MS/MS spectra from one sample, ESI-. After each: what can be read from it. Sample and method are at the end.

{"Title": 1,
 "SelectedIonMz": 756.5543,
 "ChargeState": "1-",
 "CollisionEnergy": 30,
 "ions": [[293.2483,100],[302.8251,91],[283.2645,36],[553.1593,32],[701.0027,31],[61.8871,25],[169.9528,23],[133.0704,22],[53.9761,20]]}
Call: Ion C42H79NO8P-, likely [M-H]- of C42H80NO8P; structure open. Much of the strong signal is not assigned to this ion. tR 14.4 min.

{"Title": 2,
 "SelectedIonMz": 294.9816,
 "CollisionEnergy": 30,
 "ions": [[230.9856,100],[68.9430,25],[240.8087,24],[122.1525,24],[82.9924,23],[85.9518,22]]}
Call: Reads as inorganic or metal-containing ion. Estimated probability 0.65. tR 14.4 min.

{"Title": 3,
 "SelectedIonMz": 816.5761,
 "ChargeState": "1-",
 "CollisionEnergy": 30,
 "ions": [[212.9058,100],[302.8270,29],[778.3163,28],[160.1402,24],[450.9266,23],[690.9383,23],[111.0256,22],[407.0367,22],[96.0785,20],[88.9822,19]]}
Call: Tentative composition C44H83NO10P-. Much of the strong signal is not assigned to this ion. tR 14.4 min.

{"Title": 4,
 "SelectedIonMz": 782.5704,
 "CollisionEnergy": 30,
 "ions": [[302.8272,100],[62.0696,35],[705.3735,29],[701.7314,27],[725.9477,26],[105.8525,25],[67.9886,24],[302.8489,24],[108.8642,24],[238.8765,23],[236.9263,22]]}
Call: Tentative composition C44H81NO8P-. Much of the strong signal is not assigned to this ion. tR 14.4 min.

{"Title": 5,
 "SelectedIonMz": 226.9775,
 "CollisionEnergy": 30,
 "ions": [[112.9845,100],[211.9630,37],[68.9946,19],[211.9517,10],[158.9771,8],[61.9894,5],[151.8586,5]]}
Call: Tentative composition C4HF6O4-. This scan alone may not settle the call. Estimated probability 0.69. tR 14.4 min.
Annotated peaks: 112.9845 C2F3O2-

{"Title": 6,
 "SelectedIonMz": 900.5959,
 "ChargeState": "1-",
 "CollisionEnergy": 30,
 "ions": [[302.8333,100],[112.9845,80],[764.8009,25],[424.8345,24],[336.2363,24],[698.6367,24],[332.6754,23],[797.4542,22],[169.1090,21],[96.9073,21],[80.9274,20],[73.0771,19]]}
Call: No annotation. tR 14.4 min.

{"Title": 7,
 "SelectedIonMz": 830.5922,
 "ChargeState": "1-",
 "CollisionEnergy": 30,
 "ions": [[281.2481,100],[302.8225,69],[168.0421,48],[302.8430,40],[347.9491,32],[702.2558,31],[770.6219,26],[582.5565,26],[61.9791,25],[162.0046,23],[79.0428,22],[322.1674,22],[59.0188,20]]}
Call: Probably PC 36:2, C44H84NO8P, as [M+HCOO]-. tR 14.4 min.

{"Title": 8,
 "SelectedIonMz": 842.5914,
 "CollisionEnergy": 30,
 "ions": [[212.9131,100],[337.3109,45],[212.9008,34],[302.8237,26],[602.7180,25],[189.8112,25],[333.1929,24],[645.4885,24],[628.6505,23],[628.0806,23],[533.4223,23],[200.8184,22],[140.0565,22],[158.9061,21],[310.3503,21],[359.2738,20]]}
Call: Tentative composition C46H85NO10P-. Much of the strong signal is not assigned to this ion. tR 14.4 min.

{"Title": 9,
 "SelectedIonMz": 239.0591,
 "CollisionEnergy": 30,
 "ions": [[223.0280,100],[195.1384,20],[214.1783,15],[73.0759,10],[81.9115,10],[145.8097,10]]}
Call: Formula candidates: C11H12ClN2O2- 0.11. tR 14.5 min.

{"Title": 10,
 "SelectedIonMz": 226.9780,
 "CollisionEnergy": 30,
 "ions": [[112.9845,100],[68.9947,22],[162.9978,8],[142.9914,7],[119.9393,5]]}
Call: Tentative composition C4HF6O4-. Estimated probability 0.70. tR 14.6 min.
Annotated peaks: 68.9947 CF3-; 112.9845 C2F3O2-

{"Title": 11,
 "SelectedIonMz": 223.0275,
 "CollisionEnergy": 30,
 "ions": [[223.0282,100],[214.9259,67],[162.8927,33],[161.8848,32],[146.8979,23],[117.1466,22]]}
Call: Reads as inorganic or metal-containing ion. Estimated probability 0.65. tR 14.6 min.

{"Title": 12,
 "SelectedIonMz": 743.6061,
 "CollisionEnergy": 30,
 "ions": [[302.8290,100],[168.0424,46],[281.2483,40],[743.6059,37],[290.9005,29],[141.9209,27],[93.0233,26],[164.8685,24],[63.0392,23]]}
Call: Tentative composition C42H84N2O6P-. This scan alone may not settle the call. Much of the strong signal is not assigned to this ion. tR 14.6 min.

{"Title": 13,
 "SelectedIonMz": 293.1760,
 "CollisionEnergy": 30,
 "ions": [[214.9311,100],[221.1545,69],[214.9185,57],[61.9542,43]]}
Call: Ion C17H25O4-, likely [M-H]- of C17H26O4; structure open. Much of the strong signal is not assigned to this ion. tR 14.6 min.

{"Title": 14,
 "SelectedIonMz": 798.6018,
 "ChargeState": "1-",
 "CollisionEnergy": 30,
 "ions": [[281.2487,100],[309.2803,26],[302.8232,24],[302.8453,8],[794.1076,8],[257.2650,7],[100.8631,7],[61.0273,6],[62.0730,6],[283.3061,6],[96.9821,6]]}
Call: Ion C45H85NO8P-, likely [M-H]- of C45H86NO8P; structure open. Class: Glycerophospholipids. Estimated probability 0.74. tR 14.6 min.
Annotated peaks: 281.2487 C18H33O2-; 309.2803 C20H37O2-
Ranked candidates for C45H86NO8P [M-H]-: CCCCCCC=CCCCCCCCCCCCC(=O)OC(COC(=O)CCCCCCCC=CCCCCCCCC)COP(=O)(O)OCCN(C)C, p=16%; CCCCCCC=CCCCCCCCCCCCC(=O)OC(COC(=O)CCCCCCCCCC=CCCCCCC)COP(=O)(O)OCCN(C)C, p=8%; other, p=76%

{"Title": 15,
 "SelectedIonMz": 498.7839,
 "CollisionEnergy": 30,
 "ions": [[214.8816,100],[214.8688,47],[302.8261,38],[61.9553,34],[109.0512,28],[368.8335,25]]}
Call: Reads as inorganic or metal-containing ion. Estimated probability 0.65. tR 14.6 min.

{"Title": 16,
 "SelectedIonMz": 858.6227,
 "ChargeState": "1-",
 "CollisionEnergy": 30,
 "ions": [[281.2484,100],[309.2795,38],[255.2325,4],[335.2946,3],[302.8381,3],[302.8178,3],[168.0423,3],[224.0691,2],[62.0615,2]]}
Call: Ion C47H89NO10P-, likely [M+HCOO]- of C46H88NO8P; structure open. Class: Glycerophospholipids. Estimated probability 0.72. tR 14.6 min.
Annotated peaks: 281.2484 C18H33O2-; 309.2795 C20H37O2-

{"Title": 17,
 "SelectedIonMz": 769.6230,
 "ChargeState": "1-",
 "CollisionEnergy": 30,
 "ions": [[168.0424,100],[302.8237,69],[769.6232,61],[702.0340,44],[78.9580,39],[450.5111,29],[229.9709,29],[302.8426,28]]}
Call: Probably SM 39:2;O2, C44H87N2O6P, as [M-H]-. tR 14.6 min.

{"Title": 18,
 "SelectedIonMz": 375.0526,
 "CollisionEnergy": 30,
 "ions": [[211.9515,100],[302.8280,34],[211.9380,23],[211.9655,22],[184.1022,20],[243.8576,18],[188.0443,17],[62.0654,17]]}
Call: Reads as inorganic or metal-containing ion. Estimated probability 0.65. tR 14.7 min.

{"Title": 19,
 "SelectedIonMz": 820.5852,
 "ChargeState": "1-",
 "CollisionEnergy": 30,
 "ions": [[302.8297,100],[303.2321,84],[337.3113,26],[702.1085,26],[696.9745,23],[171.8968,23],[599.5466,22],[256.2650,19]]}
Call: Tentative composition C47H83NO8P-. Much of the strong signal is not assigned to this ion. tR 14.7 min.

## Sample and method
MS platform: Thermo Q Exactive HF-X Orbitrap
Study design: Hep3B liver cells expressing wild type or I148M mutant PNPLA3 were grown with or without oleic acid to study effects on the cellular lipidome. The design crosses genotype with oleic acid supplementation, with three biological replicates and technical injections each.
Run type: pooled QC
Method: data-dependent MS2, negative mode
This injection: chromatography: Reversed phase; Thermo Accucore C30 (150 x 2.1mm,2.6um); material: Hep3B Cells
Title: Hep3B PNPLA3 wild type and PNPLA3(I148M) lipidomics
